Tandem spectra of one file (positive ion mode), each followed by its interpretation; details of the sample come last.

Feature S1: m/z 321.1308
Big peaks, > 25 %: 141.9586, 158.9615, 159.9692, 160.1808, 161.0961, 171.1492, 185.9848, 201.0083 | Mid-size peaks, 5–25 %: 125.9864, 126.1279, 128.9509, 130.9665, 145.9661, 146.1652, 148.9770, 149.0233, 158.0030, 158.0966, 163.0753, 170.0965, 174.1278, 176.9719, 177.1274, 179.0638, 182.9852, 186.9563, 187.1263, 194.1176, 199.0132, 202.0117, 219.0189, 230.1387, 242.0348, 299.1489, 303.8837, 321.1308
Likely calcium adduct ion: CaC9H26N2O6Na+.

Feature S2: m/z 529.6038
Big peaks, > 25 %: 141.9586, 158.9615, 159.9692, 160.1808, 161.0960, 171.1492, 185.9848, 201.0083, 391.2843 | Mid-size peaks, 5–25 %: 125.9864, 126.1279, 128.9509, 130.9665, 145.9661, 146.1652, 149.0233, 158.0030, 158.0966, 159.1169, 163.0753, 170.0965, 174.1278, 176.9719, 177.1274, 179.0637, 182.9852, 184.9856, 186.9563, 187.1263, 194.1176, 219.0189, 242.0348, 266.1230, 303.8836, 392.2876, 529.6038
By mass alone: 170.0965 C12H12N+, 146.1652 C7H20N3+, 126.1279 C8H16N+. No formula scored well. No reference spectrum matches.

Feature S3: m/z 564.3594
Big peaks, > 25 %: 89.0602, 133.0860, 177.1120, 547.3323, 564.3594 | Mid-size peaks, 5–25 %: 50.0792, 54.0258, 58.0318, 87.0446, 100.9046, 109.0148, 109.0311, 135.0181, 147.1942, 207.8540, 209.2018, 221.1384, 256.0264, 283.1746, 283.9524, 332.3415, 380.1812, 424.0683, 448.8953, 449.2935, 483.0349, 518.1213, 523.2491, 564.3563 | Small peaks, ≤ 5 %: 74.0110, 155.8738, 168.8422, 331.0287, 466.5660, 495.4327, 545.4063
[M+NH4]+ of C24H50O13, probably dodecaethylene glycol, OCCOCCOCCOCCOCCOCCOCCOCCOCCOCCOCCOCCO. Likely class: Organooxygen compounds. Energy setting: 30.
Ranked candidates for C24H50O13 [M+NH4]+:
- dodecaethylene glycol, OCCOCCOCCOCCOCCOCCOCCOCCOCCOCCOCCOCCO (0.82)
- other (0.18)

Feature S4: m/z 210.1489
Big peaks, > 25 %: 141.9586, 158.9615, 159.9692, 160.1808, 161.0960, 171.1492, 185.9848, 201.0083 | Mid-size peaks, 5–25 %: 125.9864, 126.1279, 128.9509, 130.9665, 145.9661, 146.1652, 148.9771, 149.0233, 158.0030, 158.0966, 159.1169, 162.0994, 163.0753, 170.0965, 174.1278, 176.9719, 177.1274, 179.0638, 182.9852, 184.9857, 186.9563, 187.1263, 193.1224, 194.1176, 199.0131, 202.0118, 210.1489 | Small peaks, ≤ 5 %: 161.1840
Ion formula probably C12H20NO2+. Some main peaks are unassigned, so the spectrum may be mixed.

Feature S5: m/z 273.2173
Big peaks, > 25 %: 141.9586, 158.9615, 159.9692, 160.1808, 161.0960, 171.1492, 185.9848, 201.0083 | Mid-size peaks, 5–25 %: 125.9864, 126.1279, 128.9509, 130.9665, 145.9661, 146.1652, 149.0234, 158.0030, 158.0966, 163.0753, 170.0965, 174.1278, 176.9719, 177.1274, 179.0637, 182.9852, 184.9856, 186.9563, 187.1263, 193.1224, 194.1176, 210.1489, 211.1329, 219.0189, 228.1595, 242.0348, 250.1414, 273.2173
By mass alone: 126.1279 C8H16N+. No formula scored well. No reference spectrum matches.

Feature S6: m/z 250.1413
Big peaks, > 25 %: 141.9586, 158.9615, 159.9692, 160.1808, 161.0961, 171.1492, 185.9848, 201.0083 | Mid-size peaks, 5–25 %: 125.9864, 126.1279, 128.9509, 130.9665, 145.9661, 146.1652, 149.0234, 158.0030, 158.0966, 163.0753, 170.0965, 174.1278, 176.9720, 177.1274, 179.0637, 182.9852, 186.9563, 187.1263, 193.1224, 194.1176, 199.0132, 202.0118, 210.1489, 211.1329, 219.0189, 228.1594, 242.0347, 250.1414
By mass alone: 146.1652 C7H20N3+, 126.1279 C8H16N+. No formula scored well. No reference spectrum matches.

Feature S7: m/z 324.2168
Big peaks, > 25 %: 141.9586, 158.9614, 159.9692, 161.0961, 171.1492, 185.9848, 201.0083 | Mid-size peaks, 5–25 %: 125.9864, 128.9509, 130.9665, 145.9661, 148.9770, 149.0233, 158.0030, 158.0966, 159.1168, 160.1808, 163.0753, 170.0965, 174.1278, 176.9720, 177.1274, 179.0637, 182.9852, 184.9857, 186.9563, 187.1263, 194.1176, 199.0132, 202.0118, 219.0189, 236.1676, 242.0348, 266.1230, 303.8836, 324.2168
Ion formula probably C18H30NO4+. Some main peaks are unassigned, so the spectrum may be mixed.

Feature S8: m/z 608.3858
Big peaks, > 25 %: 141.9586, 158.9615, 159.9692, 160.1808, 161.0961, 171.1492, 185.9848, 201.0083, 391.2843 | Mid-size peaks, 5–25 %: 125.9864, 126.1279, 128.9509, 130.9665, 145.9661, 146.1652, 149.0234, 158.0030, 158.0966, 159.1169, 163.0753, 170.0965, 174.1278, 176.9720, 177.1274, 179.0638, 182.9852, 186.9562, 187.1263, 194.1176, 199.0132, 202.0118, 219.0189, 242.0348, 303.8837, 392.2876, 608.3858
The ion is C26H58NO14+. This scan alone may not settle the call. Some main peaks are unassigned, so the spectrum may be mixed.

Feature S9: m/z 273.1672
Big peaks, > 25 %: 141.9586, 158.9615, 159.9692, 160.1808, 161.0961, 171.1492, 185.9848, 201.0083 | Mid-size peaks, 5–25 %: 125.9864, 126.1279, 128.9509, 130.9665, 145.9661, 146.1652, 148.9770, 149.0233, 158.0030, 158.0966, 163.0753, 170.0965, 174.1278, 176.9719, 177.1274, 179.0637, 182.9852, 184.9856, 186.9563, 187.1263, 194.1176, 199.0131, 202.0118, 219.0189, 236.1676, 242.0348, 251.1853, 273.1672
The ion is C12H26NaO5+. This ion alone may not settle the call. Some main peaks are unassigned, so the spectrum may be mixed.

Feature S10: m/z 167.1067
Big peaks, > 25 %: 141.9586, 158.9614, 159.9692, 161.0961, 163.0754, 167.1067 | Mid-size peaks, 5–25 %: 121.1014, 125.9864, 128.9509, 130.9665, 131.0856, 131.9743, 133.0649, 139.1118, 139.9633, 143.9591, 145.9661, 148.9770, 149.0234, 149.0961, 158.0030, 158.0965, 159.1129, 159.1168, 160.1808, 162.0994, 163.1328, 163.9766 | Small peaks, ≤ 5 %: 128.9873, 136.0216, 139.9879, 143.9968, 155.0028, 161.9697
Losses from the precursor: H2O to 149.0961, 2 H2O to 131.0856, CH2O2 to 121.1014. Ion formula probably C10H15O2+. Some main peaks are unassigned, so the spectrum may be mixed.

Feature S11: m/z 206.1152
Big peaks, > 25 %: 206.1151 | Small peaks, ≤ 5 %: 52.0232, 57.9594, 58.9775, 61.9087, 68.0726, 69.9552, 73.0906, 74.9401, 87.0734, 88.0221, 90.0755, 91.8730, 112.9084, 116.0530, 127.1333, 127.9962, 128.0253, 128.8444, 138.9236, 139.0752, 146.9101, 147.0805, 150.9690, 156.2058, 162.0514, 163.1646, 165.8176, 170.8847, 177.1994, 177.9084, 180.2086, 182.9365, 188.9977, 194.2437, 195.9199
The ion is C10H17NNaO2+. This ion alone may not settle the call. Energy setting: 30.

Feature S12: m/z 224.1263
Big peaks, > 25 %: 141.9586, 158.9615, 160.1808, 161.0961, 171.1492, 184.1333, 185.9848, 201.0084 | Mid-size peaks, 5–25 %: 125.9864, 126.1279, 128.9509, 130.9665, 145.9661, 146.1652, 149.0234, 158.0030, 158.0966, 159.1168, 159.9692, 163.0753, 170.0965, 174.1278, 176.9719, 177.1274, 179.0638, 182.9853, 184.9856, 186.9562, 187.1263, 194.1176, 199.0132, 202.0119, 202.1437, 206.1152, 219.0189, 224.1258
Losses from the precursor: H2O to 206.1152. By mass alone: 174.1278 C12H16N+, 126.1279 C8H16N+. No formula scored well. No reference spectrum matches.

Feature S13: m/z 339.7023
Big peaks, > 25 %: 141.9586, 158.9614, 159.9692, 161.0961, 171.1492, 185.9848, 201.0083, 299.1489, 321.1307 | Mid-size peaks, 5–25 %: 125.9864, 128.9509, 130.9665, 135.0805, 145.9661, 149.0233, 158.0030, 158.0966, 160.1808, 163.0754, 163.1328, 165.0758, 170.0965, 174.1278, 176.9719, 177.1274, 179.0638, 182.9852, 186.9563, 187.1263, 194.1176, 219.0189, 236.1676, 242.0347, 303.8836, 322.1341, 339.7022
By mass alone: 135.0805 C9H11O+. No formula scored well. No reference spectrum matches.

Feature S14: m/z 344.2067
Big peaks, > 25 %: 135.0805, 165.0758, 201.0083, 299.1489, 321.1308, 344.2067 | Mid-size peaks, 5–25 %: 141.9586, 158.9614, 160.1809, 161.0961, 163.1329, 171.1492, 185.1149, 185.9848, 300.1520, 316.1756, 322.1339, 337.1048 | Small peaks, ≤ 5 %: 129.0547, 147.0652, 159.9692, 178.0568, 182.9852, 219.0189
Likely calcium adduct ion: CaC12H33N4O3Na+.

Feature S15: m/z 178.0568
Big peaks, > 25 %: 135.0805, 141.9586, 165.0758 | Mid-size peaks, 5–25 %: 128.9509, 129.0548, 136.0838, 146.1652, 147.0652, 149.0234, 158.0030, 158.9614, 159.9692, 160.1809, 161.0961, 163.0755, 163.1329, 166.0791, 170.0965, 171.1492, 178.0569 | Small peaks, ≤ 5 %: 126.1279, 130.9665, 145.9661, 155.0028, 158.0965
No formula scored well. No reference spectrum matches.

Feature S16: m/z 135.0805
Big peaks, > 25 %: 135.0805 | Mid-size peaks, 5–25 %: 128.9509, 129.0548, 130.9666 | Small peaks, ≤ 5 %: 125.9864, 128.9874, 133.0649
Ion formula probably C9H11O+.
